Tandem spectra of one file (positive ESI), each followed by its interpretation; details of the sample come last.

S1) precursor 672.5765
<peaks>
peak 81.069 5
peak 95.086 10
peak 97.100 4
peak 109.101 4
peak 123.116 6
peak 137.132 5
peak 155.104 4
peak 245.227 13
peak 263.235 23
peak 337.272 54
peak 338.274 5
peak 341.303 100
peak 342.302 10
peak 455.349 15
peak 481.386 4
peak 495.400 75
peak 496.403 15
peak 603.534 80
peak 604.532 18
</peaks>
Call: Ion formula probably C39H78NO7+. Observed at 18.5 min.

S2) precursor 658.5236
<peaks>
peak 95.085 6 [C7H11+]
peak 109.101 5 [C8H13+]
peak 111.043 6 [C6H7O2+]
peak 211.204 9 [C14H27O+]
peak 285.240 100 [C17H33O3+]
peak 286.243 9
peak 495.437 88 [C31H59O4+ loss of C6H13NO4]
peak 496.439 19
</peaks>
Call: Ion formula probably C37H72NO8+. Observed at 18.5 min.

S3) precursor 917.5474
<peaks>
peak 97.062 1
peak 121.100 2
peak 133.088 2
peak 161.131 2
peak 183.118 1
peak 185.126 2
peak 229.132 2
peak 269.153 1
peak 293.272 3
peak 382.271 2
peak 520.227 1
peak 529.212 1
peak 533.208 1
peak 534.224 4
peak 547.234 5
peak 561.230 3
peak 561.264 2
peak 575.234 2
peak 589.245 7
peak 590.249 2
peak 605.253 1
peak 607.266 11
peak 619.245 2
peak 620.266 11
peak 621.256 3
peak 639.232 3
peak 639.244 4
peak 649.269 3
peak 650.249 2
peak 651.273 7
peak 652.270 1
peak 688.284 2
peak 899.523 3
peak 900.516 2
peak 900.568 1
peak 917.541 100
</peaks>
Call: Losses from the precursor: NH3 to 900.516. No confident formula. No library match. Observed at 18.5 min.

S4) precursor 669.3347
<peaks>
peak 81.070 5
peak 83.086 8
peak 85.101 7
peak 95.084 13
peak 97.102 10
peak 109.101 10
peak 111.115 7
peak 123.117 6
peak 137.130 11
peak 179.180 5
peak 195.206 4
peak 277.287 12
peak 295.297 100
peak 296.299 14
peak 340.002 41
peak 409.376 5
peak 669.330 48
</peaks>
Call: Fragments with one fitting formula: 123.117 C9H15+, 109.101 C8H13+, 95.084 C7H11+, 85.101 C6H13+. No confident formula. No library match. Observed at 18.5 min.

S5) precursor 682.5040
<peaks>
peak 95.086 9 [C7H11+]
peak 109.101 11 [C8H13+]
peak 137.132 19 [C10H17+]
peak 149.130 8
peak 177.162 15
peak 179.179 4
peak 189.163 6 [C14H21+]
peak 191.178 14 [C14H23+]
peak 203.175 7
peak 205.194 14 [C15H25+]
peak 217.194 6 [C16H25+]
peak 219.211 4
peak 229.191 8
peak 231.206 6
peak 257.227 5
peak 259.239 10 [C19H31+]
peak 271.242 5
peak 409.381 100 [C30H49+]
peak 410.382 17
peak 535.447 7 [C37H59O2+ loss of C5H9NO4]
</peaks>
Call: Ion formula probably C42H68NO6+. Observed at 18.6 min.

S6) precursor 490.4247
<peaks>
peak 147.043 30 [C9H7O2+]
peak 165.054 100 [C9H9O3+]
peak 166.057 7
peak 473.395 36 [C31H53O3+ loss of NH3]
peak 474.401 6
</peaks>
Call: Tentatively docosyl 3-(4-hydroxyphenyl)prop-2-enoate, CCCCCCCCCCCCCCCCCCCCCCOC(=O)C=Cc1ccc(O)cc1 or a related isomer (C31H52O3, [M+NH4]+). Observed at 18.6 min.
Ranked candidates for C31H52O3 [M+NH4]+: docosyl 3-(4-hydroxyphenyl)prop-2-enoate, CCCCCCCCCCCCCCCCCCCCCCOC(=O)C=Cc1ccc(O)cc1 0.50; none of these 0.50

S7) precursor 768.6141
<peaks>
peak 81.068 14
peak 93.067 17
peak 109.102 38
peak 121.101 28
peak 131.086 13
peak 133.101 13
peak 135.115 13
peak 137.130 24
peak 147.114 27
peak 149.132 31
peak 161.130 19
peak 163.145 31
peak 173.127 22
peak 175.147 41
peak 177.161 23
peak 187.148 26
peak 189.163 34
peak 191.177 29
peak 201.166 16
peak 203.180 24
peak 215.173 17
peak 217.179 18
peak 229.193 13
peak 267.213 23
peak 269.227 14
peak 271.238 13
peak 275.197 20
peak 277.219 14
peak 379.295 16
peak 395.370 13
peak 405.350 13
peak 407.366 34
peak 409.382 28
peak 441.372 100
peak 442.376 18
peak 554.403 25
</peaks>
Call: Fragments with one fitting formula: 149.132 C11H17+, 133.101 C10H13+. No confident formula. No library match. Observed at 18.6 min.

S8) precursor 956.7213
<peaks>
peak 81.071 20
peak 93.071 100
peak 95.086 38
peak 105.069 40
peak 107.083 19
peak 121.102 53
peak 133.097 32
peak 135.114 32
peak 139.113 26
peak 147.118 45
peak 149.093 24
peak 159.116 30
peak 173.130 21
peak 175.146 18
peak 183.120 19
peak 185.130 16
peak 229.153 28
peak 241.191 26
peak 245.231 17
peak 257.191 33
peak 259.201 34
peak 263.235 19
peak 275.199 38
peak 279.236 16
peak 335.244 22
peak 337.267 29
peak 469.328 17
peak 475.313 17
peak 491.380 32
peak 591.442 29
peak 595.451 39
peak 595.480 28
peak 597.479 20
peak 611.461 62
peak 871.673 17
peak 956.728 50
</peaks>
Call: Fragments with one fitting formula: 159.116 C12H15+, 105.069 C8H9+. No confident formula. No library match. Observed at 18.6 min.

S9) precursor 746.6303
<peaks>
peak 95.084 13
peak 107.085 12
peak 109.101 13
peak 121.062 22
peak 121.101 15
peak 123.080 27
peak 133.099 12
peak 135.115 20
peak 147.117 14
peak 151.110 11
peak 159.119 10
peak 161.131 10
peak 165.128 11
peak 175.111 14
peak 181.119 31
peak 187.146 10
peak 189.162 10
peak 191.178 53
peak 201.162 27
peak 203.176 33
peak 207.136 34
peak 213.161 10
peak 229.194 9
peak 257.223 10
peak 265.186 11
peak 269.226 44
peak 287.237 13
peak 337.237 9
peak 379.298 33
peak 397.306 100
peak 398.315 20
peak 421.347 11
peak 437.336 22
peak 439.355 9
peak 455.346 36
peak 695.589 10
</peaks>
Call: Likely formula C46H80O6 ([M+NH4]+, ion C46H84NO6+). Observed at 18.8 min.

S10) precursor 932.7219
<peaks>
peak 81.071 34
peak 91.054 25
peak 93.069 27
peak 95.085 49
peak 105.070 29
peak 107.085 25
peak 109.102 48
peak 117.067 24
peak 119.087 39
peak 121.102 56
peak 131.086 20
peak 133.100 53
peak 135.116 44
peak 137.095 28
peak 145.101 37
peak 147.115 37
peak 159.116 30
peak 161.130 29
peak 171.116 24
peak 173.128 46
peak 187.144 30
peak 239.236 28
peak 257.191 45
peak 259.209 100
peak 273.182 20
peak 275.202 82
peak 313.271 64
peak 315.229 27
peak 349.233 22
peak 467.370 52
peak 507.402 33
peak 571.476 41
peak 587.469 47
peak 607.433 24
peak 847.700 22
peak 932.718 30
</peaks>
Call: Fragments with one fitting formula: 173.128 C8H17N2O2+, 171.116 C13H15+, 159.116 C12H15+, 137.095 C9H13O+, 135.116 C10H15+, 133.100 C10H13+, 107.085 C8H11+, 95.085 C7H11+, 93.069 C7H9+. No confident formula. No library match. Observed at 19.1 min.

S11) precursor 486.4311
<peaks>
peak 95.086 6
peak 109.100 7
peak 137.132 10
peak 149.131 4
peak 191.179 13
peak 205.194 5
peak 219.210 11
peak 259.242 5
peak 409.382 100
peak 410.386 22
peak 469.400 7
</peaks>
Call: Likely formula C32H52O2 ([M+NH4]+, ion C32H56NO2+). Observed at 19.1 min.

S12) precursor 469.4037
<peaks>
peak 95.085 12 [C7H11+]
peak 109.101 22 [C8H13+]
peak 123.117 10 [C9H15+]
peak 135.117 4 [C10H15+]
peak 149.131 12 [C11H17+]
peak 163.147 17 [C12H19+]
peak 189.162 5 [C14H21+]
peak 191.179 100 [C14H23+]
peak 192.181 8
peak 203.179 8 [C15H23+]
peak 205.196 29
peak 217.195 6
peak 219.210 59
peak 220.216 6
peak 409.381 43 [C30H49+ loss of C2H4O2]
peak 410.389 7
peak 469.401 38 [C32H53O2+ precursor]
</peaks>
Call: Likely formula C32H52O2 ([M+H]+, ion C32H53O2+). Observed at 19.1 min.
Ranked candidates for C32H52O2 [M+H]+: beta-amyrin acetate, CC(=O)OC1CCC2(C)C(CCC3(C)C2CC=C2C4CC(C)(C)CCC4(C)CCC23C)C1(C)C 0.09; CC(=O)OC1CCC2(C)C(CCC3(C)C2CC=C2C4C(C)C(C)CCC4(C)CCC23C)C1(C)C 0.08; none of these 0.83

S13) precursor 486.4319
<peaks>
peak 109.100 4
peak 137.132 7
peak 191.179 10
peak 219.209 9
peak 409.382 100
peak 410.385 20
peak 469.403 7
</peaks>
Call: Likely formula C32H52O2 ([M+NH4]+, ion C32H56NO2+). Observed at 19.2 min.

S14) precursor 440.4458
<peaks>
peak 85.101 16 [C6H13+]
peak 113.130 7
peak 121.101 7
peak 139.111 11 [C9H15O+]
peak 141.163 9 [C10H21+]
peak 143.106 11 [C8H15O2+]
peak 149.131 10 [C11H17+]
peak 153.127 8 [C10H17O+]
peak 157.123 11
peak 163.147 8 [C12H19+]
peak 167.141 12 [C11H19O+]
peak 169.196 8
peak 171.137 11 [C10H19O2+]
peak 177.165 10
peak 181.158 14 [C12H21O+]
peak 185.152 9 [C11H21O2+]
peak 191.177 7 [C14H23+]
peak 195.171 9
peak 199.167 12 [C12H23O2+]
peak 209.188 11 [C14H25O+]
peak 213.184 13 [C13H25O2+]
peak 223.206 10
peak 227.199 15 [C14H27O2+]
peak 241.214 16 [C15H29O2+ loss of C13H29N]
peak 251.237 8
peak 255.230 14 [C16H31O2+ loss of C12H27N]
peak 269.245 14 [C17H33O2+ loss of C11H25N]
peak 283.261 10 [C18H35O2+ loss of C10H23N]
peak 297.279 13
peak 311.288 10
peak 325.306 8
peak 387.397 13 [C28H51+ loss of 2 H2O + NH3]
peak 405.408 93
peak 406.408 16
peak 423.418 100 [C28H55O2+ loss of NH3]
peak 424.419 19
</peaks>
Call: Likely the lipid FA 28:1 (C28H54O2, [M+NH4]+). Observed at 19.3 min.

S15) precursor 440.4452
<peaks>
peak 85.102 11
peak 129.091 11 [C7H13O2+]
peak 135.117 14 [C10H15+]
peak 139.110 13 [C9H15O+]
peak 143.108 11
peak 149.135 12
peak 153.127 12 [C10H17O+]
peak 155.178 10 [C11H23+]
peak 157.121 16 [C9H17O2+]
peak 163.149 10
peak 167.142 16 [C11H19O+]
peak 171.138 14 [C10H19O2+]
peak 181.158 11 [C12H21O+]
peak 183.209 10 [C13H27+]
peak 185.153 13 [C11H21O2+]
peak 191.177 10 [C14H23+]
peak 195.174 14 [C13H23O+]
peak 199.168 15 [C12H23O2+]
peak 205.194 9 [C15H25+]
peak 209.189 12 [C14H25O+]
peak 213.184 18 [C13H25O2+]
peak 223.203 10
peak 227.201 15
peak 237.222 11
peak 241.215 16 [C15H29O2+ loss of C13H29N]
peak 251.235 11
peak 255.230 14 [C16H31O2+ loss of C12H27N]
peak 269.244 12
peak 283.265 17
peak 311.293 13 [C20H39O2+ loss of C8H19N]
peak 325.306 9
peak 387.396 20 [C28H51+ loss of 2 H2O + NH3]
peak 405.409 92
peak 406.412 23
peak 423.418 100 [C28H55O2+ loss of NH3]
peak 424.422 17
</peaks>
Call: Likely the lipid FA 28:1 (C28H54O2, [M+NH4]+). Observed at 19.3 min.

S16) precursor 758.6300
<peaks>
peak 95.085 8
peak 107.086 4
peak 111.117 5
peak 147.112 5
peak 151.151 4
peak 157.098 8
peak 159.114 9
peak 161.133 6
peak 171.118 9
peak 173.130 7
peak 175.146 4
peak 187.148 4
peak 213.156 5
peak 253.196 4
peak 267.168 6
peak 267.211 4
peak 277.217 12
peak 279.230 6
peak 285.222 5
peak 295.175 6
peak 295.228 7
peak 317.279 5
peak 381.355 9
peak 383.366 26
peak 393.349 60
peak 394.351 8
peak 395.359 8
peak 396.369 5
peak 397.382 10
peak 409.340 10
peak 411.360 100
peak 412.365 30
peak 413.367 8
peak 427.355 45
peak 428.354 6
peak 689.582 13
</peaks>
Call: Fragments with one fitting formula: 147.112 C6H15N2O2+, 95.085 C7H11+. No confident formula. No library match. Observed at 19.3 min.

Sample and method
Organism or sample type: Euphorbia acanthothamnos
Instrument: maXis
Method: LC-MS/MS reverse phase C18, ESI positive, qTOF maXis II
Extract: ethyl acetate then acetonitrile
Material: whole plant, pooled specimens
Setting: botanical garden greenhouse
Study: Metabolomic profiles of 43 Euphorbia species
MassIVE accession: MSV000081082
